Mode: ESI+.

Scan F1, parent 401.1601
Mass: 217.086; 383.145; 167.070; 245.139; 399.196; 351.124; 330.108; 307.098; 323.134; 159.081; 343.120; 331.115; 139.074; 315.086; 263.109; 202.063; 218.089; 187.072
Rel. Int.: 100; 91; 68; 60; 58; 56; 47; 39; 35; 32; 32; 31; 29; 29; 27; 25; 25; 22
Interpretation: The ion is C22H25O7+. Eluted at 3.5 min.

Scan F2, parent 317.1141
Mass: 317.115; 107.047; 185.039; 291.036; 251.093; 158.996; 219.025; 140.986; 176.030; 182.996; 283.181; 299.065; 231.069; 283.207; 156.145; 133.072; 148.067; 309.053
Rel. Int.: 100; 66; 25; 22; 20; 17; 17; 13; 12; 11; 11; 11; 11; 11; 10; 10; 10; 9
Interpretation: The ion is C19H18NaO3+. Another ion of the same compound would help confirm this. Some main peaks are unassigned, so the spectrum may be mixed. Eluted at 3.5 min.

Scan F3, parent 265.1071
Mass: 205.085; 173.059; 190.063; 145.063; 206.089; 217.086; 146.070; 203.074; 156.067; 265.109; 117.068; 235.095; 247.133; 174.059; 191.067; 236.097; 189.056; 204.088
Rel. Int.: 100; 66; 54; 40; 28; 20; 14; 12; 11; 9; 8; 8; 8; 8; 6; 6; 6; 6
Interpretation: The ion is C14H17O5+. A better scan would help confirm this. (p = 0.98). Eluted at 3.5 min.
Fragment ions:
- 265.109 C14H17O5+ precursor
- 235.095 C13H15O4+ loss of CH2O
- 217.086 C13H13O3+ loss of CH4O2
- 205.085 C12H13O3+ loss of C2H4O2
- 173.059 C11H9O2+ loss of C3H8O3

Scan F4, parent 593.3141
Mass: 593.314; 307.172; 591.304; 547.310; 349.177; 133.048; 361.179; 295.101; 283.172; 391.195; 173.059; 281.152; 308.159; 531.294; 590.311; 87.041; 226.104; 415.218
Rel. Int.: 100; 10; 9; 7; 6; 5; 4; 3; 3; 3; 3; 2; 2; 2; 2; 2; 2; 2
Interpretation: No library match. Formula: undetermined. Precursor loses CH2O2 to 547.310. Eluted at 3.5 min.

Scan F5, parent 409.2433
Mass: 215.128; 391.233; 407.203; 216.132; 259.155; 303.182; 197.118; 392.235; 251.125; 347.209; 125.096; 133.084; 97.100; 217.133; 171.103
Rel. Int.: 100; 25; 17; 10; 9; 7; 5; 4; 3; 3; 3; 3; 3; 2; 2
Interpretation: Tentatively C#CCOCCOCCOCCOCCOCCOCCOCCOCCO or a related isomer (C19H36O9, [M+H]+). A better scan would help confirm this. (p = 0.51). Eluted at 3.5 min.
Chance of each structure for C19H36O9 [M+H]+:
- C#CCOCCOCCOCCOCCOCCOCCOCCOCCO: 0.35
- CC(C)=CC(=O)OCCOCCOCCOCCOCCOCCOCCO: 0.05
- none of these: 0.60
Fragment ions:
- 391.233 C19H35O8+ loss of H2O
- 215.128 C11H19O4+ loss of C8H18O5

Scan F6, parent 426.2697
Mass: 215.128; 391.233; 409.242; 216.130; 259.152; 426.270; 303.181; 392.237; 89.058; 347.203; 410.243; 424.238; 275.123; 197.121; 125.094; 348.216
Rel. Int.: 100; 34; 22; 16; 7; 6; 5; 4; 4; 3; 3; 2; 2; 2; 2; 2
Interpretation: C19H40NO9+; most likely C19H36O9 as [M+NH4]+. No structure assigned. A better scan would help confirm this. (p = 0.83). Eluted at 3.5 min.
Chance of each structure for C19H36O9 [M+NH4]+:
- O=C(O)CCCCCCCC(=O)OCCOCCOCCOCCOCCO (in silico): 0.16
- none of these: 0.84
Fragment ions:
- 426.270 C19H40NO9+ precursor
- 409.242 C19H37O9+ loss of NH3
- 391.233 C19H35O8+ loss of H2O + NH3
- 215.128 C11H19O4+

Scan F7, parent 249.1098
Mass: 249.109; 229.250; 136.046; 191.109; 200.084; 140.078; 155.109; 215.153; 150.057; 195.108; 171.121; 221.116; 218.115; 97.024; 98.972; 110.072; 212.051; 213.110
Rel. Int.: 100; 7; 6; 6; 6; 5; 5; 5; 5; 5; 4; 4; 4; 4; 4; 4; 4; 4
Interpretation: Ion formula probably C12H18NaO4+. A better scan would help confirm this. Eluted at 3.5 min.

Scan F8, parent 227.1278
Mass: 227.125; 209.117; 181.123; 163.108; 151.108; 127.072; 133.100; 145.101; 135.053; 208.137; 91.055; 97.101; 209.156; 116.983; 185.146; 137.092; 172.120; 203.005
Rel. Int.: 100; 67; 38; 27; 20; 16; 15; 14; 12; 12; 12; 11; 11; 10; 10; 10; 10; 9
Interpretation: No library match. Formula: undetermined. Precursor loses H2O to 209.117, CH2O2 to 181.123. Fragments with one fitting formula: 97.101 C7H13+. Eluted at 3.5 min.

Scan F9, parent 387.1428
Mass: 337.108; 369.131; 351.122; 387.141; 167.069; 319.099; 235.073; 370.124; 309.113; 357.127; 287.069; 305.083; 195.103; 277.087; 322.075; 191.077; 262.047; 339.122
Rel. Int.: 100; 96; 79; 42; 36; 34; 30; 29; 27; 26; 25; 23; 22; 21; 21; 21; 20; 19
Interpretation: Ion formula probably C21H23O7+. Eluted at 3.5 min.

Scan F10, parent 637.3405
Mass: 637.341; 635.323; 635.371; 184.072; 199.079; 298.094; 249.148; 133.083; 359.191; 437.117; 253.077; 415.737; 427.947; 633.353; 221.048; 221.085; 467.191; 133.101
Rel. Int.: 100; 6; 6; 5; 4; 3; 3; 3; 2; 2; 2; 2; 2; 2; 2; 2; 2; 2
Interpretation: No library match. Formula: undetermined. Fragments with one fitting formula: 133.101 C10H13+. Eluted at 3.5 min.

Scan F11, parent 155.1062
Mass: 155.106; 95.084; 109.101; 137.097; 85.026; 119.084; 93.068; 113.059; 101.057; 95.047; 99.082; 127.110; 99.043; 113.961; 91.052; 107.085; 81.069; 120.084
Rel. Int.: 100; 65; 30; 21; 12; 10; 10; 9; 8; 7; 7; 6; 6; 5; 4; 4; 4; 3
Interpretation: Ion formula probably C9H15O2+. A better scan would help confirm this. Eluted at 3.5 min.

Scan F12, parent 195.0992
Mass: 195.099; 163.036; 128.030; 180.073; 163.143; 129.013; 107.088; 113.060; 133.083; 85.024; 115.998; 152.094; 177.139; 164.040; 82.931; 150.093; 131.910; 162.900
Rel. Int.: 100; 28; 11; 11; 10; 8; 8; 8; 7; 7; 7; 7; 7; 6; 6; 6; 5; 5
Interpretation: Ion formula probably C9H16NaO3+. A better scan would help confirm this. Eluted at 3.5 min.

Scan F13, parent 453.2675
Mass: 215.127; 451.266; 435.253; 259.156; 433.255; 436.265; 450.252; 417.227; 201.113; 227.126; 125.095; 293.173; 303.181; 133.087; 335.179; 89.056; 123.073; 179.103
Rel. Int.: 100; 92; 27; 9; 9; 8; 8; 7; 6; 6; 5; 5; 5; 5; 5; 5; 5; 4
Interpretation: Ion formula probably C21H41O10+. A better scan would help confirm this. Eluted at 3.6 min.

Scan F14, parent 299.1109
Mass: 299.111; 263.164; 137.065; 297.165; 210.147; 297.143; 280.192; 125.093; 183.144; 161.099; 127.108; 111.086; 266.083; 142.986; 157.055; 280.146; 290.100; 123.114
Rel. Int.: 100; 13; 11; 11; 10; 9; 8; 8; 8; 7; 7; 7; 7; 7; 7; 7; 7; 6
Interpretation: Ion formula probably C12H20NaO7+. A better scan would help confirm this. Eluted at 3.6 min.

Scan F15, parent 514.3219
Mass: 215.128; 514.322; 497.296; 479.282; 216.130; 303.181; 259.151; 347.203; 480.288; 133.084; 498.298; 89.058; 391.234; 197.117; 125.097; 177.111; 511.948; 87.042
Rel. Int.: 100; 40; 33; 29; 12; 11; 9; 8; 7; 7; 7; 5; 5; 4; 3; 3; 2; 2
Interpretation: Ion formula probably C23H48NO11+. Another ion of the same compound would help confirm this. (p = 0.86). Eluted at 3.6 min.
Fragment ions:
- 514.322 C23H48NO11+ precursor
- 497.296 C23H45O11+ loss of NH3
- 215.128 C11H19O4+

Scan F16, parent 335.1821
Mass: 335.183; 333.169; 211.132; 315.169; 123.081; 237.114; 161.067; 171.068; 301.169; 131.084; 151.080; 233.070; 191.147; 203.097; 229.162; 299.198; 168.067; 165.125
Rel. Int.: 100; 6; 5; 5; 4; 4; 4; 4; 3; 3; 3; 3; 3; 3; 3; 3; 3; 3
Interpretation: Ion formula probably C17H28NaO5+. A better scan would help confirm this. Eluted at 3.6 min.

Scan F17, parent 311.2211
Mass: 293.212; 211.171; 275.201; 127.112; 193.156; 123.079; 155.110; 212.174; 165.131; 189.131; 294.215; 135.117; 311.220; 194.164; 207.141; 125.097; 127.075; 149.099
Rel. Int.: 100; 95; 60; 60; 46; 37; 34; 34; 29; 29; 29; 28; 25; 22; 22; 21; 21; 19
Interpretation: The ion is C18H31O4+. A better scan would help confirm this. Eluted at 3.6 min.

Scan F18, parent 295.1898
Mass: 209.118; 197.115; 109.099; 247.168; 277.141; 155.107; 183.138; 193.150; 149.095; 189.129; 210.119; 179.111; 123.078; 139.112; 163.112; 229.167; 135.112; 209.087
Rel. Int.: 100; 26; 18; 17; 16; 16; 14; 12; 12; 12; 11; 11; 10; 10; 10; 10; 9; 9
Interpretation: Ion formula probably C17H27O4+. (p = 0.82). Eluted at 3.6 min.
Fragment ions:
- 247.168 C16H23O2+ loss of CH4O2
- 209.118 C12H17O3+ loss of C5H10O
- 183.138 C11H19O2+ loss of C6H8O2
- 163.112 C11H15O+ loss of C6H12O3
- 155.107 C9H15O2+ loss of C8H12O2
- 149.095 C10H13O+ loss of C7H14O3
- 139.112 C9H15O+ loss of C8H12O3

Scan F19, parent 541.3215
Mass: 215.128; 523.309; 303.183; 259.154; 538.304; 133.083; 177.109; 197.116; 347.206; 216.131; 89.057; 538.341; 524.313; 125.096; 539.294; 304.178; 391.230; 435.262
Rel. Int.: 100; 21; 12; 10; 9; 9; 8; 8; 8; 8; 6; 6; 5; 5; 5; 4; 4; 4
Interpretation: C25H49O12+; most likely C25H48O12 as [M+H]+. No structure assigned. A better scan would help confirm this. (p = 0.90). Eluted at 3.7 min.
Chance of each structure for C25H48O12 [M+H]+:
- O=C(O)CCCCCCCC(=O)OCCOCCOCCOCCOCCOCCOCCOCCO (in silico): 0.15
- none of these: 0.85
Fragment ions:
- 523.309 C25H47O11+ loss of H2O
- 347.206 C17H31O7+ loss of C8H18O5
- 259.154 C13H23O5+
- 215.128 C11H19O4+
- 197.116 C11H17O3+
- 125.096 C8H13O+

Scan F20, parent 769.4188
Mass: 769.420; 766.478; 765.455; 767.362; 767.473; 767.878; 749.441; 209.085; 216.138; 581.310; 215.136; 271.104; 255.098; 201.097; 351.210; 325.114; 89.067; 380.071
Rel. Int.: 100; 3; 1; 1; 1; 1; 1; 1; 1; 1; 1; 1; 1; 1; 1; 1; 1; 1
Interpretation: Ion formula probably C34H66NaO17+. Another ion of the same compound would help confirm this. Eluted at 3.7 min.

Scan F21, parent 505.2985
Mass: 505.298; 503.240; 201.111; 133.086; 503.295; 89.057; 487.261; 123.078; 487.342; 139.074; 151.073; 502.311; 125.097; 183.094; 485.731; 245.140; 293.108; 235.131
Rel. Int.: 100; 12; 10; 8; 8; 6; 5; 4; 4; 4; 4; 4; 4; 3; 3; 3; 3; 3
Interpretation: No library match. Formula: undetermined. Fragments with one fitting formula: 133.086 C6H13O3+. Often a marker: 133.086 (polyethylene glycol unit); isomers are possible. Eluted at 3.7 min.

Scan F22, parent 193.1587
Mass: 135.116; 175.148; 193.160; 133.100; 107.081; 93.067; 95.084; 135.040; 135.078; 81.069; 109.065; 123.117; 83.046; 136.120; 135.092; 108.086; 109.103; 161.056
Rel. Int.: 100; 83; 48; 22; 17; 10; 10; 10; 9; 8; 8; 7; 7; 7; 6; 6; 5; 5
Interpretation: C13H21O+; most likely C13H20O as [M+H]+. No structure assigned. A better scan would help confirm this. (p = 0.70). Eluted at 3.7 min.
Chance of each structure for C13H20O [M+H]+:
- 1-(3-methyl-6-prop-1-en-2-ylcyclohex-2-en-1-yl)propan-2-one, C=C(C)C1CCC(C)=CC1CC(C)=O: 0.07
- CC(=O)CCC1=C(C)C=CCC1(C)C: 0.07
- none of these: 0.86
Fragment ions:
- 193.160 C13H21O+ precursor
- 175.148 C13H19+ loss of H2O
- 135.116 C10H15+ loss of C3H6O
- 133.100 C10H13+ loss of C3H8O
- 123.117 C9H15+ loss of C4H6O
- 109.065 C7H9O+ loss of C6H12
- 81.069 C6H9+ loss of C7H12O

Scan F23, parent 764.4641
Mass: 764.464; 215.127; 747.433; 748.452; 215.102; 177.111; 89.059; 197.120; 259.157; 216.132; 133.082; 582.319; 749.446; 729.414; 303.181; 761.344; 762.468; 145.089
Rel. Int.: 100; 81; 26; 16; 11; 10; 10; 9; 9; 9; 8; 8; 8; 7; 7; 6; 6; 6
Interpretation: C34H70NO17+; most likely C34H66O17 as [M+NH4]+. No structure assigned. A better scan would help confirm this. (p = 0.74). Eluted at 3.7 min.
Fragment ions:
- 764.464 C34H70NO17+ precursor
- 747.433 C34H67O17+ loss of NH3
- 259.157 C16H21NO2+•
- 215.127 C11H19O4+
- 197.120 C14H15N+•
- 89.059 C4H9O2+

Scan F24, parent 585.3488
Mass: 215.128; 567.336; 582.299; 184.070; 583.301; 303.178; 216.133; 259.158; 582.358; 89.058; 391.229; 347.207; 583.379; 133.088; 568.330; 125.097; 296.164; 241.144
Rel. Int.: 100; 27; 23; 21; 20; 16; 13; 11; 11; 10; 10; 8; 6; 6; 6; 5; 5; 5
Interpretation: Ion formula probably C27H53O13+. Another ion of the same compound would help confirm this. (p = 0.68). Eluted at 3.7 min.
Fragment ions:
- 567.336 C27H51O12+ loss of H2O
- 347.207 C17H31O7+
- 303.178 C15H27O6+
- 241.144 C13H21O4+
- 215.128 C11H19O4+
- 125.097 C8H13O+

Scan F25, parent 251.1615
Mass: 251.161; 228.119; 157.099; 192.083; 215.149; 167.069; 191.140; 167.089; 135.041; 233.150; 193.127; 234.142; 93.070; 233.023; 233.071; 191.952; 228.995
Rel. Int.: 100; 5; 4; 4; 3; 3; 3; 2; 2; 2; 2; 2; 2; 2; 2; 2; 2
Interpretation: Ion formula probably C13H24NaO3+. Eluted at 3.7 min.
